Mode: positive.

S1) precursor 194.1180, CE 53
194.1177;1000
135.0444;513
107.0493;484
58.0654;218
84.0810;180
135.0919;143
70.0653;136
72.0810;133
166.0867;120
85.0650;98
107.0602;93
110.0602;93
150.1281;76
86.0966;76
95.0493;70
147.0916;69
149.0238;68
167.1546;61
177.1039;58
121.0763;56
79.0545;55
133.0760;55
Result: Ion C11H16NO2+, likely [M+H]+ of C11H15NO2; structure open. Observed at 1274 s.
Assigned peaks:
  58.0654 C3H8N+
  70.0653 C4H8N+
  72.0810 C4H10N+
  79.0545 C6H7+
  84.0810 C5H10N+
  85.0650 C5H9O+
  86.0966 C5H12N+
  95.0493 C6H7O+
  107.0493 C7H7O+
  110.0602 C6H8NO+
  135.0444 C8H7O2+
  150.1281 C10H16N+
  166.0867 C9H12NO2+
  194.1177 precursor

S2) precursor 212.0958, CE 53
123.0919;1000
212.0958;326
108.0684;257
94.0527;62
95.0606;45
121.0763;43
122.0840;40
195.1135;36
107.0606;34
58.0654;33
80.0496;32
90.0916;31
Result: Tentative composition C7H18NO4S+. This spectrum alone may not be enough to confirm it. Observed at 1275 s.

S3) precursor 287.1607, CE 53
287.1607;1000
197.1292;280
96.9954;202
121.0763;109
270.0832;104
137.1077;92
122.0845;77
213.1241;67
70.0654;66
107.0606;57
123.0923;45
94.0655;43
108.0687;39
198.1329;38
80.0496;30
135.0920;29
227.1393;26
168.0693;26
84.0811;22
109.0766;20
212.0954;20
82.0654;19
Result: By mass alone: 137.1077 C8H13N2+, 135.0920 C8H11N2+, 123.0923 C7H11N2+, 121.0763 C7H9N2+, 109.0766 C6H9N2+, 107.0606 C6H7N2+, 94.0655 C6H8N+, 84.0811 C5H10N+, 82.0654 C5H8N+, 80.0496 C5H6N+, 70.0654 C4H8N+. Possible markers: 70.0654 (proline immonium). Formula: undetermined. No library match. Observed at 1275 s.

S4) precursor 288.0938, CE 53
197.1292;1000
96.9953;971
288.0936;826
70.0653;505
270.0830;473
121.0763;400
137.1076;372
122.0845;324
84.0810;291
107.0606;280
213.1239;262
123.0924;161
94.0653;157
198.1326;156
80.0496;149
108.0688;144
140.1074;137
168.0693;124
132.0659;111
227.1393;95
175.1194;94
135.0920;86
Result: Precursor loses H2O to 270.0830. By mass alone: 121.0763 C7H9N2+, 107.0606 C6H7N2+, 94.0653 C6H8N+, 84.0810 C5H10N+, 80.0496 C5H6N+, 70.0653 C4H8N+. Possible markers: 84.0810 (lysine or pipecolate immonium), 70.0653 (proline immonium). Formula: undetermined. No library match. The spectrum may be mixed. Observed at 1275 s.

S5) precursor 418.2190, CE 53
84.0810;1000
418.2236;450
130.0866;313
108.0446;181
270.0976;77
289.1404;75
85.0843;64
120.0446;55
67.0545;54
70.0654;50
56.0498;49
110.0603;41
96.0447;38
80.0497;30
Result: Candidate ion formulas, none certain: C18H32N3O8+ (score 0.82, explains 89%). Top candidate: [M+H]+ of C18H31N3O8. If C18H32N3O8+: peaks explained: 289.1404 C12H21N2O6+, 270.0976 C12H16NO6+, 130.0866 C6H12NO2+, 120.0446 C7H6NO+, 110.0603 C6H8NO+, 108.0446 C6H6NO+, 84.0810 C5H10N+, 70.0654 C4H8N+, 67.0545 C5H7+, 56.0498 C3H6N+. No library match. Observed at 1276 s.

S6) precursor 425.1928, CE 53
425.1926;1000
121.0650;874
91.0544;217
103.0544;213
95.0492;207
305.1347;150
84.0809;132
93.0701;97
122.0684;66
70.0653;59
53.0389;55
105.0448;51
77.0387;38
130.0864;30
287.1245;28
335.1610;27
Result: Candidate ion formulas, none certain: C20H29N2O8+ (score 0.80, explains 98%). If C20H29N2O8+: assigned ions: 305.1347 C12H21N2O7+, 121.0650 C8H9O+, 105.0448 C6H5N2+, 103.0544 C8H7+, 95.0492 C6H7O+, 93.0701 C7H9+, 91.0544 C7H7+, 84.0809 C5H10N+, 77.0387 C6H5+, 70.0653 C4H8N+, 53.0389 C4H5+. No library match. Observed at 1276 s.

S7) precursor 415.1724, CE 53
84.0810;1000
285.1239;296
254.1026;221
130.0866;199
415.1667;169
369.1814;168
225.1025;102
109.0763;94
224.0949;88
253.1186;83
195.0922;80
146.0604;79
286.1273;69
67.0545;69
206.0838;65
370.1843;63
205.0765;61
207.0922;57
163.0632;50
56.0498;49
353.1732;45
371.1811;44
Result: By mass alone: 130.0866 C6H12NO2+, 109.0763 C6H9N2+, 84.0810 C5H10N+, 67.0545 C5H7+. Possible markers: 84.0810 (lysine or pipecolate immonium). Candidate ion formulas, none certain: C18H27N2O9+ (score 0.28, explains 87%). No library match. The spectrum may be mixed. Observed at 1276 s.

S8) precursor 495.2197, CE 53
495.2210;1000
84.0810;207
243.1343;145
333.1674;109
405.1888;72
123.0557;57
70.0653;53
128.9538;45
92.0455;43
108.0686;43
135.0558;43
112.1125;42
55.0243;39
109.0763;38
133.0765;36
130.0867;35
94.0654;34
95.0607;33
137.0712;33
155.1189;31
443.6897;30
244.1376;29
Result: Precursor loses C6H10O5 to 333.1674. Candidate ion formulas, none certain: C20H35N2O12+ (score 0.57, explains 79%). Top candidate: [M+H]+ of C20H34N2O12. If C20H35N2O12+: fragment formulas: 405.1888 C17H29N2O9+, 333.1674 C14H25N2O7+, 243.1343 C11H19N2O4+, 155.1189 C8H15N2O+, 137.0712 C7H9N2O+, 135.0558 C7H7N2O+, 133.0765 C8H9N2+, 130.0867 C6H12NO2+, 123.0557 C6H7N2O+, 112.1125 C7H14N+, 109.0763 C6H9N2+, 95.0607 C5H7N2+, 94.0654 C6H8N+, 84.0810 C5H10N+, 70.0653 C4H8N+. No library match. Observed at 1276 s.

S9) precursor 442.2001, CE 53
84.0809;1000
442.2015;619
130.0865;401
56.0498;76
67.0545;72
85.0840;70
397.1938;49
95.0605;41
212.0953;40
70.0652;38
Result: By mass alone: 130.0865 C6H12NO2+, 84.0809 C5H10N+, 67.0545 C5H7+, 56.0498 C3H6N+. Possible markers: 84.0809 (lysine or pipecolate immonium). Formula: undetermined. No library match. Observed at 1276 s.

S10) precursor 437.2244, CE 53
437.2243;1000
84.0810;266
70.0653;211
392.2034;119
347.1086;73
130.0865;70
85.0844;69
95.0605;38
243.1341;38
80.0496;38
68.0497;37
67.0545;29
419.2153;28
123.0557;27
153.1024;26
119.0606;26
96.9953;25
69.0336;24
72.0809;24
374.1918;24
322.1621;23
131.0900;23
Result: Precursor loses CH3NO to 392.2034. By mass alone: 153.1024 C8H13N2O+, 130.0865 C6H12NO2+, 123.0557 C6H7N2O+, 119.0606 C7H7N2+, 95.0605 C5H7N2+, 84.0810 C5H10N+, 80.0496 C5H6N+, 72.0809 C4H10N+, 70.0653 C4H8N+, 69.0336 C4H5O+, 68.0497 C4H6N+, 67.0545 C5H7+. Possible markers: 84.0810 (lysine or pipecolate immonium), 70.0653 (proline immonium). Candidate ion formulas, none certain: C17H33N4O9+ (score 0.10, explains 85%). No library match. Observed at 1280 s.

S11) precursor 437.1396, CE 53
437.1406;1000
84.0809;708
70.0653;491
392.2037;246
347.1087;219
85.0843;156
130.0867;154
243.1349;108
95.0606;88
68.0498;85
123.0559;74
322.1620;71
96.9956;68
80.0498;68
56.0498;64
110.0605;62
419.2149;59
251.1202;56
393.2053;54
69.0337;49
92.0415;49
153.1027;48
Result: By mass alone: 153.1027 C8H13N2O+, 130.0867 C6H12NO2+, 123.0559 C6H7N2O+, 110.0605 C6H8NO+, 95.0606 C5H7N2+, 84.0809 C5H10N+, 80.0498 C5H6N+, 70.0653 C4H8N+, 69.0337 C4H5O+, 68.0498 C4H6N+, 56.0498 C3H6N+. Possible markers: 84.0809 (lysine or pipecolate immonium), 70.0653 (proline immonium). Formula: undetermined. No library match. The spectrum may be mixed. Observed at 1280 s.

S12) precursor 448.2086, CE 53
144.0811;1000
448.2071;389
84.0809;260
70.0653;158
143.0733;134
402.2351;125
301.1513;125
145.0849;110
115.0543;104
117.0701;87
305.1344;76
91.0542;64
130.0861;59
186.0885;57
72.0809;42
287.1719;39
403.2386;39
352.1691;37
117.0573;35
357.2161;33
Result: By mass alone: 144.0811 C10H10N+, 130.0861 C6H12NO2+, 117.0701 C9H9+, 115.0543 C9H7+, 91.0542 C7H7+, 84.0809 C5H10N+, 70.0653 C4H8N+. Possible markers: 84.0809 (lysine or pipecolate immonium), 70.0653 (proline immonium). Formula: undetermined. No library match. Observed at 1280 s.

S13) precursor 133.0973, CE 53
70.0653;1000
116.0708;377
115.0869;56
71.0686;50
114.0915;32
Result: Likely Ornithine, NCCCC(N)C(=O)O (C5H12N2O2, [M+H]+). Likely class: Carboxylic acids and derivatives. Observed at 1281 s.
Structure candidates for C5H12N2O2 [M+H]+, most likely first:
  Ornithine, NCCCC(N)C(=O)O 0.83
  other 0.17
Assigned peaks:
  70.0653 C4H8N+
  115.0869 C5H11N2O+
  116.0708 C5H10NO2+

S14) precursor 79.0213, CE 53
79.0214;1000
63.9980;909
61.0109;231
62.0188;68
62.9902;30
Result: Dimethyl sulfoxide, C[S+](C)[O-]; C2H6OS, [M+H]+. No standard was run. Observed at 1282 s.
Structure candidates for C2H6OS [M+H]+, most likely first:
  Dimethyl sulfoxide, C[S+](C)[O-] 0.90
  other 0.10
Assigned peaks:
  61.0109 C2H5S+
  79.0214 precursor

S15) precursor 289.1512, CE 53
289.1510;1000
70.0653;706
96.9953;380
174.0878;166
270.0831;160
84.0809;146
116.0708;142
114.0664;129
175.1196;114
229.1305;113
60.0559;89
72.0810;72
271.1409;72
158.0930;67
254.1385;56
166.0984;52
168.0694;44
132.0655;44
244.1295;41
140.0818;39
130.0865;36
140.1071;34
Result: [M+H]+ of C11H20N4O5; a weak lead is NC(CCCN=C1NC(=O)C(CC(O)CO)N1)C(=O)O or something close to it. Observed at 1282 s.
Structure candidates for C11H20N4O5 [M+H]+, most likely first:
  NC(CCCN=C1NC(=O)C(CC(O)CO)N1)C(=O)O 0.30
  CC1(C(O)CO)NC(=NCCCC(N)C(=O)O)NC1=O 0.05
  other 0.65
Assigned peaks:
  70.0653 C4H8N+
  72.0810 C4H10N+
  84.0809 C5H10N+
  114.0664 C4H8N3O+
  116.0708 C5H10NO2+
  130.0865 C6H12NO2+
  132.0655 C5H10NO3+
  140.0818 C6H10N3O+
  140.1071 C8H14NO+
  158.0930 C6H12N3O2+
  166.0984 C8H12N3O+
  174.0878 C6H12N3O3+
  175.1196 C6H15N4O2+
  229.1305 C9H17N4O3+
  244.1295 C10H18N3O4+
  271.1409 C11H19N4O4+
  289.1510 precursor

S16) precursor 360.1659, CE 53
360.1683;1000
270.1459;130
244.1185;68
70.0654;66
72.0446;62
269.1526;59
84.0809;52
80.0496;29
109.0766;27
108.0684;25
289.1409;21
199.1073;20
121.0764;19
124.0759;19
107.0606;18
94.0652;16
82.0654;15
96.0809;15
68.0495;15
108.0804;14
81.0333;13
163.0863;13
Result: By mass alone: 124.0759 C7H10NO+, 121.0764 C7H9N2+, 109.0766 C6H9N2+, 108.0804 C7H10N+, 107.0606 C6H7N2+, 96.0809 C6H10N+, 94.0652 C6H8N+, 84.0809 C5H10N+, 82.0654 C5H8N+, 81.0333 C5H5O+, 80.0496 C5H6N+, 72.0446 C3H6NO+, 70.0654 C4H8N+, 68.0495 C4H6N+. Possible markers: 84.0809 (lysine or pipecolate immonium), 70.0654 (proline immonium). Formula: undetermined. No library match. Observed at 1283 s.

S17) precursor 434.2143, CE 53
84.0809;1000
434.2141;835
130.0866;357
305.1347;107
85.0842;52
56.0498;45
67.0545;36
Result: Candidate ion formulas, none certain: C18H32N3O9+ (score 0.88, explains 88%). Top candidate: [M+H]+ of C18H31N3O9. If C18H32N3O9+: fragments: 305.1347 C12H21N2O7+, 130.0866 C6H12NO2+, 84.0809 C5H10N+, 56.0498 C3H6N+. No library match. Observed at 1284 s.

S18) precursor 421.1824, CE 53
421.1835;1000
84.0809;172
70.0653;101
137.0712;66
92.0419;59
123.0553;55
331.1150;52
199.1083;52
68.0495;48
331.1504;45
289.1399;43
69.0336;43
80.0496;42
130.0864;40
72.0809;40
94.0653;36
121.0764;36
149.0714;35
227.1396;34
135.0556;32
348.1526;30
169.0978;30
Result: Precursor loses C5H8O4 to 289.1399. Candidate ion formulas, none certain: C17H29N2O10+ (score 0.88, explains 95%). Top candidate: [M+H]+ of C17H28N2O10. If C17H29N2O10+: peaks explained: 331.1504 C14H23N2O7+, 331.1150 C13H19N2O8+, 289.1399 C12H21N2O6+, 227.1396 C11H19N2O3+, 199.1083 C9H15N2O3+, 169.0978 C8H13N2O2+, 149.0714 C8H9N2O+, 137.0712 C7H9N2O+, 135.0556 C7H7N2O+, 130.0864 C6H12NO2+, 123.0553 C6H7N2O+, 121.0764 C7H9N2+, 94.0653 C6H8N+, 84.0809 C5H10N+, 80.0496 C5H6N+, 72.0809 C4H10N+, 70.0653 C4H8N+, 69.0336 C4H5O+, 68.0495 C4H6N+. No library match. Observed at 1284 s.

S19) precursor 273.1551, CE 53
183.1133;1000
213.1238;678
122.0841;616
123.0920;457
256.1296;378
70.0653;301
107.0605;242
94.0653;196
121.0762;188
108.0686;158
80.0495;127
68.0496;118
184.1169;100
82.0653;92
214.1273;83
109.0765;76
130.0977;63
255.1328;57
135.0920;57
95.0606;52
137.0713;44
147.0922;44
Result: Precursor loses NH3 to 256.1296. By mass alone: 135.0920 C8H11N2+, 130.0977 C5H12N3O+, 123.0920 C7H11N2+, 121.0762 C7H9N2+, 109.0765 C6H9N2+, 107.0605 C6H7N2+, 95.0606 C5H7N2+, 94.0653 C6H8N+, 82.0653 C5H8N+, 80.0495 C5H6N+, 70.0653 C4H8N+, 68.0496 C4H6N+. Possible markers: 70.0653 (proline immonium). Formula: undetermined. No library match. The spectrum may be mixed. Observed at 1286 s.

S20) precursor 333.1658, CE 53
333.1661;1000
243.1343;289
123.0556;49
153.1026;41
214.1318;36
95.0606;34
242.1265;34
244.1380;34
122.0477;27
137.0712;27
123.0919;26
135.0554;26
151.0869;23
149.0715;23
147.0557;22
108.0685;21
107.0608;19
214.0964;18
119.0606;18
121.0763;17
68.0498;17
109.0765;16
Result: [M+H]+ of C14H24N2O7; a weak lead is CCOC(CO)C(O)C(O)c1cnc(CC(O)C(O)CO)cn1 or something close to it. Observed at 1287 s.
Assigned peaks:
  68.0498 C4H6N+
  95.0606 C5H7N2+
  107.0608 C6H7N2+
  109.0765 C6H9N2+
  119.0606 C7H7N2+
  121.0763 C7H9N2+
  123.0556 C6H7N2O+
  123.0919 C7H11N2+
  135.0554 C7H7N2O+
  137.0712 C7H9N2O+
  147.0557 C8H7N2O+
  149.0715 C8H9N2O+
  151.0869 C8H11N2O+
  153.1026 C8H13N2O+
  242.1265 C11H18N2O4+•
  243.1343 C11H19N2O4+
  333.1661 precursor

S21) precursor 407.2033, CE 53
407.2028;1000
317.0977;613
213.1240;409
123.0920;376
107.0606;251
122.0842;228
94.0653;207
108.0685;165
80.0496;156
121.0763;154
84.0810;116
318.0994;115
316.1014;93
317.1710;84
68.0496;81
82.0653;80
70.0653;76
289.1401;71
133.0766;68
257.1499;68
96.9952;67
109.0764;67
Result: By mass alone: 133.0766 C8H9N2+, 123.0920 C7H11N2+, 121.0763 C7H9N2+, 109.0764 C6H9N2+, 107.0606 C6H7N2+, 94.0653 C6H8N+, 84.0810 C5H10N+, 82.0653 C5H8N+, 80.0496 C5H6N+, 70.0653 C4H8N+, 68.0496 C4H6N+. Possible markers: 84.0810 (lysine or pipecolate immonium). Formula: undetermined. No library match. The spectrum may be mixed. Observed at 1288 s.

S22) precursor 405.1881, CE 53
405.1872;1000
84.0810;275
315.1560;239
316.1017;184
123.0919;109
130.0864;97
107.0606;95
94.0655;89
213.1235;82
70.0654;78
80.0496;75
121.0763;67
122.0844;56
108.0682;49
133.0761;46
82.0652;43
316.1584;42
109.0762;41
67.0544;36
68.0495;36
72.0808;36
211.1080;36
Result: By mass alone: 133.0761 C8H9N2+, 130.0864 C6H12NO2+, 123.0919 C7H11N2+, 121.0763 C7H9N2+, 109.0762 C6H9N2+, 107.0606 C6H7N2+, 94.0655 C6H8N+, 84.0810 C5H10N+, 82.0652 C5H8N+, 80.0496 C5H6N+, 72.0808 C4H10N+, 70.0654 C4H8N+, 68.0495 C4H6N+, 67.0544 C5H7+. Possible markers: 84.0810 (lysine or pipecolate immonium), 70.0654 (proline immonium). Formula: undetermined. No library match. Observed at 1288 s.

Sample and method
Source given for the study: Mus musculus
Mass spectrometer: Thermo Q Exactive Orbitrap
Sample metadata: chromatography: HILIC; Merck SeQuant ZIC-pHILIC (150 x 2.1mm,5um); material: Feces
Title: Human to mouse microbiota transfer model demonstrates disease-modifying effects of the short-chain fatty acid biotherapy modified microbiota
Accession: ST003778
